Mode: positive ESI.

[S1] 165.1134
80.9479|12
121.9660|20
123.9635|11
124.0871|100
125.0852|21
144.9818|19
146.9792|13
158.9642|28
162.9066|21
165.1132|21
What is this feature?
Best ion formula, uncertain: C8H13N4+. Some main peaks are unassigned, so the spectrum may be mixed. RT = 10.1 min

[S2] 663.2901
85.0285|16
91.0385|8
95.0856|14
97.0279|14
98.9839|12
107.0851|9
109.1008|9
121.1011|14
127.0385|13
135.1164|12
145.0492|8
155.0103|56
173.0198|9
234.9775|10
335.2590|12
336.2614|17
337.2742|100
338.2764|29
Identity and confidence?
Fragments with one fitting formula: 135.1164 C10H15+, 121.1011 C9H13+, 109.1008 C8H13+, 107.0851 C8H11+, 95.0856 C7H11+, 91.0385 C3H7O3+, 85.0285 C4H5O2+. RT = 6.4 min

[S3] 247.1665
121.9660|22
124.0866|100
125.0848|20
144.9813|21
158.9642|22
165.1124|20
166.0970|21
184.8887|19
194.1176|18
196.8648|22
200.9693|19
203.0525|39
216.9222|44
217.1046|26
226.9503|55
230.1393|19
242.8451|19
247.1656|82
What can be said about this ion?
Best ion formula, uncertain: C12H19N6+. The call may need more than this one scan. Some main peaks are unassigned, so the spectrum may be mixed. RT = 9.7 min

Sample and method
Source given for the study: food metagenome
Acquired on: maXis
Preparation in this study: Ethanol extraction of food and beverage samples; C18 reversed-phase UHPLC; Bruker maXis Impact Q-TOF; positive polarity LC-MS/MS with ramped collision energies.
Method: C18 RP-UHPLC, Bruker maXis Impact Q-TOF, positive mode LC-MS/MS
Extract: ethanol
Material: food and beverage
Dataset: Global Foodomics dataset 3500
